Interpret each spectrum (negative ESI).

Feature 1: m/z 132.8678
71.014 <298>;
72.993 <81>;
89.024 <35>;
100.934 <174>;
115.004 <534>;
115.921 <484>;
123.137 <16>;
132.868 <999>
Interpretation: Not annotated. The spectrum may be mixed. It comes off at 0.1 min. CE 40.

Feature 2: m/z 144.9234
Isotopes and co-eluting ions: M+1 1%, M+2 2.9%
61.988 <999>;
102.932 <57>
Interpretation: Likely inorganic or metal-containing ion. A better scan would help confirm this. (p = 0.78). It comes off at 0.5 min. CE 40.

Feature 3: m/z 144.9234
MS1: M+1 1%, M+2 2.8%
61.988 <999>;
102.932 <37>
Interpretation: Likely inorganic or metal-containing ion. A better scan would help confirm this. (p = 0.78). It comes off at 0.1 min. CE 40.

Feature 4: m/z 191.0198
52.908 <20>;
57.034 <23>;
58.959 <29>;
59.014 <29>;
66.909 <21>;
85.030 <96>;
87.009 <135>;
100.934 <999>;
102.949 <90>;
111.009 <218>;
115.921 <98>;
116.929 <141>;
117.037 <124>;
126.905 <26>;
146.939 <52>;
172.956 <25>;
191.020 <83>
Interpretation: Tentative composition C6H7O7-. Some main peaks are unassigned, so the spectrum may be mixed. The spectrum may be mixed. It comes off at 0.6 min. CE 40.

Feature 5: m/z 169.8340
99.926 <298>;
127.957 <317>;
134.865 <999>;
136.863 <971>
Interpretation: Likely inorganic or metal-containing ion. (p = 0.65). It comes off at 0.3 min. CE 40.

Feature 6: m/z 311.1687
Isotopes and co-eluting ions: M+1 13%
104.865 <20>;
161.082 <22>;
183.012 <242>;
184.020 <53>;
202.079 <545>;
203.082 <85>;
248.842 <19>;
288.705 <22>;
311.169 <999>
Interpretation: Ion C17H27O3S-, likely [M-H]- of C17H28O3S; structure open. It comes off at 0.7 min. CE 40.

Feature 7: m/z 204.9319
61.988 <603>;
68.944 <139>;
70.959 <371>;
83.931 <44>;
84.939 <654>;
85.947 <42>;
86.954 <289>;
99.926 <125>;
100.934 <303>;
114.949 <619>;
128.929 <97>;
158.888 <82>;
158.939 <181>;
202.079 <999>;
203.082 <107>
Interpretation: Likely inorganic or metal-containing ion. (p = 0.80). It comes off at 0.4 min. CE 40.

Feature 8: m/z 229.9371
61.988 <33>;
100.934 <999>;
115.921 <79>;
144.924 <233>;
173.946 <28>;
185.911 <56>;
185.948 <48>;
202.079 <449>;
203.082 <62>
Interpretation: Likely inorganic or metal-containing ion. (p = 0.80) The spectrum may be mixed. It comes off at 0.0 min. CE 40.

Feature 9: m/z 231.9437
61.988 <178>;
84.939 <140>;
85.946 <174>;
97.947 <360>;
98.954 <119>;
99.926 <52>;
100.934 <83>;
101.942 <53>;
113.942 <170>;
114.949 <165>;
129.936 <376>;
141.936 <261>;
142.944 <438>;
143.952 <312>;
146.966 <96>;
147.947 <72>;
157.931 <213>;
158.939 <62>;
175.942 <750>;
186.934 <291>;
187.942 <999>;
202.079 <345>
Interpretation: Likely inorganic or metal-containing ion. (p = 0.80) The spectrum may be mixed. It comes off at 0.5 min. CE 40.

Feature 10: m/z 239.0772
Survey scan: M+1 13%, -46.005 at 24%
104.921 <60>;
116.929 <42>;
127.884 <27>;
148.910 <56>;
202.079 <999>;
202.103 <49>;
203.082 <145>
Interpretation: Tentative composition C8H15O8-. Some main peaks are unassigned, so the spectrum may be mixed. It comes off at 0.3 min. CE 40.

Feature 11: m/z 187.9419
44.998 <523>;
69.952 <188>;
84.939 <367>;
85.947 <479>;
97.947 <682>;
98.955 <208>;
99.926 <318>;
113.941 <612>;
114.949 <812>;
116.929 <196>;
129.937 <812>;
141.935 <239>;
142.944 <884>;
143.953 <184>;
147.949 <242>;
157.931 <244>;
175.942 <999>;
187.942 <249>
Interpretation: Likely inorganic or metal-containing ion. (p = 0.80). It comes off at 0.2 min. CE 40.

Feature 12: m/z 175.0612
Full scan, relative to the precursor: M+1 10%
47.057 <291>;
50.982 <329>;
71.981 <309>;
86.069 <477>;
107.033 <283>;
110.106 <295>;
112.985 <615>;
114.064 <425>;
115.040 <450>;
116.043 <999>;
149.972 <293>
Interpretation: The ion is C7H11O5-. Some main peaks are unassigned, so the spectrum may be mixed. It comes off at 0.7 min. CE 40.

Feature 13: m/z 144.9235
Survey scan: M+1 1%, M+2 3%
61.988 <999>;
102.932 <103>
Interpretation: Likely inorganic or metal-containing ion. A better scan would help confirm this. (p = 0.78). It comes off at 0.5 min. CE 40.

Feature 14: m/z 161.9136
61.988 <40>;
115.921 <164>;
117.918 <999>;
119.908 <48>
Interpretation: Likely inorganic or metal-containing ion. (p = 0.80). It comes off at 0.4 min. CE 40.

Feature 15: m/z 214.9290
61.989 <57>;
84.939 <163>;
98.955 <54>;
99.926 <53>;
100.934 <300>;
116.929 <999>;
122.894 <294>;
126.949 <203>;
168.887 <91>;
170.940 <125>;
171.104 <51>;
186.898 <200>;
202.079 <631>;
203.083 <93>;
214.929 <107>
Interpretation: Likely inorganic or metal-containing ion. (p = 0.80). It comes off at 0.4 min. CE 40.

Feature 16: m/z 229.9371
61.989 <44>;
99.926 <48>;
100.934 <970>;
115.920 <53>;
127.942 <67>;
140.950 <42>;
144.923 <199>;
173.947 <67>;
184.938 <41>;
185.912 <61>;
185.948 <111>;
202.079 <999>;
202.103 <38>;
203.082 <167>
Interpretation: Likely inorganic or metal-containing ion. (p = 0.80) The spectrum may be mixed. It comes off at 0.7 min. CE 40.

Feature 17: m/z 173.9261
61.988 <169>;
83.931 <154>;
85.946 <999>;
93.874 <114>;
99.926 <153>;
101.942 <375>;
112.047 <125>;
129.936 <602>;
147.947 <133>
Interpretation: Likely inorganic or metal-containing ion. (p = 0.80) The spectrum may be mixed. It comes off at 0.6 min. CE 40.

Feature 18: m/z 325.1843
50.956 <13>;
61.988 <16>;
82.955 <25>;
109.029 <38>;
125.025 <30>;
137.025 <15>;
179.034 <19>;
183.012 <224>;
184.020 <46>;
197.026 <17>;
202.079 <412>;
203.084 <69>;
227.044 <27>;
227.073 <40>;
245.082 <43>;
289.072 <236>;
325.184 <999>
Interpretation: Ion C18H29O3S-, likely [M-H]- of C18H30O3S; structure open. The spectrum may be mixed. It comes off at 0.3 min. CE 40.

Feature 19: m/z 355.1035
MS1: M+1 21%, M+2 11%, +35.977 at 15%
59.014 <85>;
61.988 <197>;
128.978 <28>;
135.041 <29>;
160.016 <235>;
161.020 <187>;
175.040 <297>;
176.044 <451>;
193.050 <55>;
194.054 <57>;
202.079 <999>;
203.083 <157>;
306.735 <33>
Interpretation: The ion is C16H19O9-. A better scan would help confirm this. Some main peaks are unassigned, so the spectrum may be mixed. It comes off at 0.5 min. CE 40.

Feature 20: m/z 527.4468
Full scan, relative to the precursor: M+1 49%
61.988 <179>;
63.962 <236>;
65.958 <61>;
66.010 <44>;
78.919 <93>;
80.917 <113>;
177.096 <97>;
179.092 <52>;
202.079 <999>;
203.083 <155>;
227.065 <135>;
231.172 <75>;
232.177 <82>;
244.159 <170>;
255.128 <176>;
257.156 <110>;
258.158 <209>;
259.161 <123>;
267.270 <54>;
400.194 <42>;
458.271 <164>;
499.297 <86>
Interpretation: The ion is C35H59O3-. A better scan would help confirm this. Some main peaks are unassigned, so the spectrum may be mixed. It comes off at 0.2 min. CE 40.

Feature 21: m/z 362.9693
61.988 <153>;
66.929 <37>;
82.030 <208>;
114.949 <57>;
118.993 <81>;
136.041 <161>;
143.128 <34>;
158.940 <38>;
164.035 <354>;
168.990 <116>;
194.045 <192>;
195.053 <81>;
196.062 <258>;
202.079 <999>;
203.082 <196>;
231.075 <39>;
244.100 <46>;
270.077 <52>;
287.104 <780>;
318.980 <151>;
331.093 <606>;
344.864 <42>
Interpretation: Mass differences fit CO2 to 318.980. By mass alone: 82.030 C4H4NO-. It comes off at 0.4 min. CE 40.

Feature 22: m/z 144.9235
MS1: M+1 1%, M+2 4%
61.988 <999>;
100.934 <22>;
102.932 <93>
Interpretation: Likely inorganic or metal-containing ion. A better scan would help confirm this. (p = 0.78). It comes off at 0.0 min. CE 40.

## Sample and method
Acquired on: Thermo Orbitrap Exploris 240
Run type: pooled QC
Sample: chromatography: HILIC; Acquity BEH (50 mm length × 2.1 mm i.d. 1.7 µm particle size); treatment factor: No Treatment; tissue factor: Pooled Sample; material: Plant
Dataset: Untargeted analysis of Gastrolobium bilobum
